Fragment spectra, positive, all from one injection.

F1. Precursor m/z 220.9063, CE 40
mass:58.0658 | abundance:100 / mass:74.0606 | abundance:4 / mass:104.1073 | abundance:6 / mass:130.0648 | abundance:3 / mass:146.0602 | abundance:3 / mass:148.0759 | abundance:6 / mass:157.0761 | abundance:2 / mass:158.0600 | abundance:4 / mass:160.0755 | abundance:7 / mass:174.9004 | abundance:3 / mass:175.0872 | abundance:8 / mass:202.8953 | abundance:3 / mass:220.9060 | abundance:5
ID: Unassigned. The spectrum may be mixed. Retention time: 249 s.

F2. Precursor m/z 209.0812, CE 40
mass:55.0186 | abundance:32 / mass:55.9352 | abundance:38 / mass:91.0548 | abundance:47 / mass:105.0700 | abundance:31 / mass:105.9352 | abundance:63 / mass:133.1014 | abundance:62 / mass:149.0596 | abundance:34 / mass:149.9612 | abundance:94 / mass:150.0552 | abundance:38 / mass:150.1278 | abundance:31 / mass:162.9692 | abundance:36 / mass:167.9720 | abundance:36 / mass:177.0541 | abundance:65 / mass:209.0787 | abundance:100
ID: Mass differences fit C2H4O2 to 149.0596. Fragments with one fitting formula: 133.1014 C10H13+, 105.0700 C8H9+, 91.0548 C7H7+, 55.0186 C3H3O+. Possible markers: 91.0548 (benzyl or tropylium). The spectrum may be mixed. Retention time: 249 s.

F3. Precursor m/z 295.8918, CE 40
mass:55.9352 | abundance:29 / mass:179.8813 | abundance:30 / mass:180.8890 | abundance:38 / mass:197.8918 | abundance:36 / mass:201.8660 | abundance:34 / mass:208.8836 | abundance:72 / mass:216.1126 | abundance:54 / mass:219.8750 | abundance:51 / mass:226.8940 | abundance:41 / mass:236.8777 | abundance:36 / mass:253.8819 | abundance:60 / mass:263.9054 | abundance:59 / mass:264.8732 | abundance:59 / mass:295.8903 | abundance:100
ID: Likely inorganic or metal-containing ion. Retention time: 249 s.

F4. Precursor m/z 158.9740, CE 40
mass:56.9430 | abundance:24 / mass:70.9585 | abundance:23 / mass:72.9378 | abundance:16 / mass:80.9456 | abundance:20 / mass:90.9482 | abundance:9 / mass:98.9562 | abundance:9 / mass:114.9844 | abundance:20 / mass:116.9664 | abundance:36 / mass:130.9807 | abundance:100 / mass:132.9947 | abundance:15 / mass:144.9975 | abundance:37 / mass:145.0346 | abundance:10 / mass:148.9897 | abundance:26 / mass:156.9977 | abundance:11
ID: Likely inorganic or metal-containing ion. Retention time: 248 s.

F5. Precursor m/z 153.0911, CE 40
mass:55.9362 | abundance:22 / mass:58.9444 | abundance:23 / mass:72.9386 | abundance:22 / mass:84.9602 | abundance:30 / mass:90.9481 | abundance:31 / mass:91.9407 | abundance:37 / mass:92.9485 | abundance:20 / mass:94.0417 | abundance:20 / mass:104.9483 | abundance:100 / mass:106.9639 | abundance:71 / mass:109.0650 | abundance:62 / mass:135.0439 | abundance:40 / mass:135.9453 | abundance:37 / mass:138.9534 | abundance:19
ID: Best ion formula, uncertain: C9H13O2+. This spectrum alone may not be enough to confirm it. Much of the strong signal is not assigned to this ion. The spectrum may be mixed. Retention time: 249 s.

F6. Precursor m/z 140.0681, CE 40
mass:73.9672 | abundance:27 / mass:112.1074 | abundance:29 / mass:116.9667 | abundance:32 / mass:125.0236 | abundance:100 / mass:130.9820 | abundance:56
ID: Ion formula C5H11NNaO2+; adduct and structure open. Possibly formed in the source. Much of the strong signal is not assigned to this ion. The spectrum may be mixed. Retention time: 249 s.

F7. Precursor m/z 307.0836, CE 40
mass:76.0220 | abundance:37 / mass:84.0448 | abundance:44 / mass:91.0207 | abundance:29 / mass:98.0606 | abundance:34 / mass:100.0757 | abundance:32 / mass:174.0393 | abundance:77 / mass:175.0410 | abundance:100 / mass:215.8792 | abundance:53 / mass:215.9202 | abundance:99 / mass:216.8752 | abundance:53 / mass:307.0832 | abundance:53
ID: Ion formula C10H13N5NaO5+; adduct and structure open. The selected precursor is its M+1 isotope peak. The spectrum may be mixed. Retention time: 248 s.

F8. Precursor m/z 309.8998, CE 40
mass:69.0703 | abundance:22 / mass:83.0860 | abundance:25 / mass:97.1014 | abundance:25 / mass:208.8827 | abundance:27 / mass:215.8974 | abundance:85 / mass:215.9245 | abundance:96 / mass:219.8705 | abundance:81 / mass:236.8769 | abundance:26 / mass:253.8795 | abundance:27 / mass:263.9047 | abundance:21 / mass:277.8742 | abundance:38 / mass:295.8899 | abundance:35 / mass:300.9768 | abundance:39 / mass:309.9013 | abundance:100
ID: Likely inorganic or metal-containing ion. The spectrum may be mixed. Retention time: 248 s.

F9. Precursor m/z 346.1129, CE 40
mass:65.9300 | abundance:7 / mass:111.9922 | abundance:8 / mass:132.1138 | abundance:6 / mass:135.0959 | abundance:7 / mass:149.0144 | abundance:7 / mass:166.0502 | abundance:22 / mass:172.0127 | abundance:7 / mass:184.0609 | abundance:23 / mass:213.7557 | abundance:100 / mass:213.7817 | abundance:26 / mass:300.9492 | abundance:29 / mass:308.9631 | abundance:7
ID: Ion formula C14H20NO9+; adduct and structure open. A better scan would help confirm this. Much of the strong signal is not assigned to this ion. Retention time: 249 s.

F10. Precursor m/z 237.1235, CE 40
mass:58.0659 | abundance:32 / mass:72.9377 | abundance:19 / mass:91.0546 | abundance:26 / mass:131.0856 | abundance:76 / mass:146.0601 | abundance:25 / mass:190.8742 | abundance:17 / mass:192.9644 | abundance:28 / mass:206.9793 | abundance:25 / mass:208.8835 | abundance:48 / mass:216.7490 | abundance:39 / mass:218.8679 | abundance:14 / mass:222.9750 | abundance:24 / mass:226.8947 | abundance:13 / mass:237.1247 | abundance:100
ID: Mass differences fit C3H9NO2 to 146.0601. Fragments with one fitting formula: 131.0856 C10H11+, 91.0546 C7H7+, 58.0659 C3H8N+. Possible markers: 91.0546 (benzyl or tropylium). The spectrum may be mixed. Retention time: 248 s.

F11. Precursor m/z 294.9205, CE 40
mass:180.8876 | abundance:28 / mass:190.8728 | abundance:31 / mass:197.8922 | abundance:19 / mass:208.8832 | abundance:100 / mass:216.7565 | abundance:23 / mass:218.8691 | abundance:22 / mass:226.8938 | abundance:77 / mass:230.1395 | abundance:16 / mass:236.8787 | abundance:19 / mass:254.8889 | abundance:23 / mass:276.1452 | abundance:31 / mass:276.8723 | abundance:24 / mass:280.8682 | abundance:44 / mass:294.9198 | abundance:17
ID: Likely inorganic or metal-containing ion. The spectrum may be mixed. Retention time: 250 s.

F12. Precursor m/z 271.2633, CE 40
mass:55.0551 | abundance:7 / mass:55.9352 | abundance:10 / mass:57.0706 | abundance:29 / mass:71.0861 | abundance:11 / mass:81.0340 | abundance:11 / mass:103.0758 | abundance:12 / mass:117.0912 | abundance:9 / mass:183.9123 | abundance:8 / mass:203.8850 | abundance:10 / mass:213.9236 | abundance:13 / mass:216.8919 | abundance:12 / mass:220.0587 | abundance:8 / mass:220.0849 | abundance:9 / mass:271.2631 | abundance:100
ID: Ion C17H35O2+, likely [M+H]+ of C17H34O2; structure open. Retention time: 248 s.

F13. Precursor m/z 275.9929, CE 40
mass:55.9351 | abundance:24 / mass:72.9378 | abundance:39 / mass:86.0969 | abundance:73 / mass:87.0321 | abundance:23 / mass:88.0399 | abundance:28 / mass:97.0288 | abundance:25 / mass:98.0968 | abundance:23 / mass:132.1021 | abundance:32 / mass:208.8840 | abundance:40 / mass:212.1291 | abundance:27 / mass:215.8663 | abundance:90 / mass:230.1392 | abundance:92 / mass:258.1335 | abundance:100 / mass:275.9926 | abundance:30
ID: Fragments with one fitting formula: 97.0288 C5H5O2+. The spectrum may be mixed. Retention time: 248 s.

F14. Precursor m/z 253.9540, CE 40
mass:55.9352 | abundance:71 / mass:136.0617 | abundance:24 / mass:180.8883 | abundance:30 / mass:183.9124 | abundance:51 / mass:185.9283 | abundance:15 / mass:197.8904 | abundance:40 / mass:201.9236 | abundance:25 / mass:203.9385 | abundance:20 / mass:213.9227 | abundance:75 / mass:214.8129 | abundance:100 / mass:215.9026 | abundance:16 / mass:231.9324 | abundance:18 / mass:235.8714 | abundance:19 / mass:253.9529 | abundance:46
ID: Likely inorganic or metal-containing ion. The spectrum may be mixed. Retention time: 249 s.

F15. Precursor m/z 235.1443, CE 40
mass:72.0814 | abundance:33 | ann:C4H10N+ / mass:72.9375 | abundance:5 / mass:84.9600 | abundance:4 / mass:86.0969 | abundance:100 | ann:C5H12N+ / mass:88.0761 | abundance:7 | ann:C4H10NO+ / mass:146.0597 | abundance:7 | ann:C9H8NO+ / mass:160.0759 | abundance:17 | ann:C10H10NO+ / mass:176.9840 | abundance:4 / mass:208.8834 | abundance:3 / mass:218.7879 | abundance:3 / mass:218.8141 | abundance:6 / mass:220.8835 | abundance:3 / mass:220.9066 | abundance:6 / mass:235.1440 | abundance:84 | ann:C13H19N2O2+ precursor
ID: Tentatively CC(O)CNCCc1c[nH]c2ccc(O)cc12 or a related isomer (C13H18N2O2, [M+H]+). This spectrum alone may not be enough to confirm it. The spectrum may be mixed. Retention time: 249 s.
Candidates for C13H18N2O2 [M+H]+, with the chance of each: CC(O)CNCCc1c[nH]c2ccc(O)cc12 (38%) | CC(CO)NCCc1c[nH]c2ccc(O)cc12 (3%) | none of these (59%)

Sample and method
Organism or sample type: Triticum aestivum
Instrument: Thermo Q Exactive HF-X Orbitrap
This injection: method: positive polarity, C18; strain: Zhengmai 7698; material: grain; extract: 80% methanol; chromatography: Reversed phase; Thermo Hypersil GOLD C18 (100 x 2.1mm, 1.9um); cultivar: ZM7698
Data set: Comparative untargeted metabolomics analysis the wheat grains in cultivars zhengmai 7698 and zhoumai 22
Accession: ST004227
